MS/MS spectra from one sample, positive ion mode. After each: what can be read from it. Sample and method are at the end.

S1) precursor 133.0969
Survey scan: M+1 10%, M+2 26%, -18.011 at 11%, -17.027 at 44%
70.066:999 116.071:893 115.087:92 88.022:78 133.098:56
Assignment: [M+H]+ of C5H12N2O2, probably Ornithine, NCCCC(N)C(=O)O. Class: Carboxylic acids and derivatives. tR 658 s. CE 35.
Possible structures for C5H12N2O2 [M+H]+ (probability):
Ornithine, NCCCC(N)C(=O)O (0.82)
other (0.18)
Assigned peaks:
70.066: C4H8N+ (loss of CH5NO2)
115.087: C5H11N2O+ (loss of H2O)
116.071: C5H10NO2+ (loss of NH3)
133.098: C5H13N2O2+ (precursor)

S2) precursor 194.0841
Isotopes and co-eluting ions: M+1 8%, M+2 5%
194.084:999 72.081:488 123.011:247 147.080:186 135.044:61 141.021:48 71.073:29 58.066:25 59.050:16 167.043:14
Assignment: Best ion formula, uncertain: C7H16NO3S+. tR 664 s. CE 35.
Assigned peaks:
58.066: C3H8N+
72.081: C4H10N+
123.011: C3H7O3S+ (loss of C4H9N)
194.084: C7H16NO3S+ (precursor)

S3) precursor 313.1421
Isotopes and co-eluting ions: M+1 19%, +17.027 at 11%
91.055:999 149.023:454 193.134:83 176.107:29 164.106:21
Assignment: [M+H]+ of C19H20O4; probably Benzyl butyl phthalate, CCCCOC(=O)c1ccccc1C(=O)OCc1ccccc1 or a near isomer. Class: Benzene and substituted derivatives. tR 675 s. CE 35.
Possible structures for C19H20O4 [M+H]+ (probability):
Benzyl butyl phthalate, CCCCOC(=O)c1ccccc1C(=O)OCc1ccccc1 (0.86)
other (0.14)
Assigned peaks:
91.055: C7H7+
149.023: C8H5O3+

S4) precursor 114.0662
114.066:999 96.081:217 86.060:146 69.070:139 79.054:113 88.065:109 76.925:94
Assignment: The ion is C4H8N3O+. This scan alone may not settle the call. The spectrum may be mixed. tR 661 s. CE 35.

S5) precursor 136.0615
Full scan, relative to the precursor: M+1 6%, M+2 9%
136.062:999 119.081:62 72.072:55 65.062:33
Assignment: Best ion formula, uncertain: C5H6N5+. tR 661 s. CE 35.

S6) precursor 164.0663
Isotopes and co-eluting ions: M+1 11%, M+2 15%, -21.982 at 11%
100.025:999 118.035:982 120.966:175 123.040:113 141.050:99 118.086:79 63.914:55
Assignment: Reads as magnesium adduct ion (MgC6H10N3O+). tR 678 s. CE 35.

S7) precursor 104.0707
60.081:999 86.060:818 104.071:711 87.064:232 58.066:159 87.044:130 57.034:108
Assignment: [M+H]+ of C4H9NO2, probably 3-aminoisobutanoic acid, CC(CN)C(=O)O. Class: Carboxylic acids and derivatives. The spectrum may be mixed. tR 664 s. CE 35.
Possible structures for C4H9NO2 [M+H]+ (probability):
3-aminoisobutanoic acid, CC(CN)C(=O)O (0.72)
other (0.28)
Assigned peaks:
57.034: C3H5O+ (loss of CH5NO)
58.066: C3H8N+ (loss of CH2O2)
60.081: C3H10N+ (loss of CO2)
86.060: C4H8NO+ (loss of H2O)
87.044: C4H7O2+ (loss of NH3)
104.071: C4H10NO2+ (precursor)

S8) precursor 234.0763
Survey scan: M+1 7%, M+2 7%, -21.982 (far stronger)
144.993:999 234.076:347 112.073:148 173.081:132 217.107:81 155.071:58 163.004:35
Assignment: Tentatively C[N+](C)(CCO)CCCS(=O)(=O)[O-] (C7H17NO4S, [M+Na]+). Class: Organic sulfonic acids and derivatives. tR 668 s. CE 35.
Possible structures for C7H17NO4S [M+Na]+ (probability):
C[N+](C)(CCO)CCCS(=O)(=O)[O-] (0.59)
other (0.41)
Assigned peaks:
112.073: C4H11NNaO+
144.993: C3H6NaO3S+ (loss of C4H11NO)
234.076: C7H17NNaO4S+ (precursor)

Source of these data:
Organism: Mus musculus
Instrument: Thermo Q Exactive Orbitrap
Health: normal pregnancy (euglycemic)
Material: fetal brain
Time: embryonic day 18
Genotype: wild type dam
Treatment: 13C-glucose infusion of dam for 3 hours
Sample: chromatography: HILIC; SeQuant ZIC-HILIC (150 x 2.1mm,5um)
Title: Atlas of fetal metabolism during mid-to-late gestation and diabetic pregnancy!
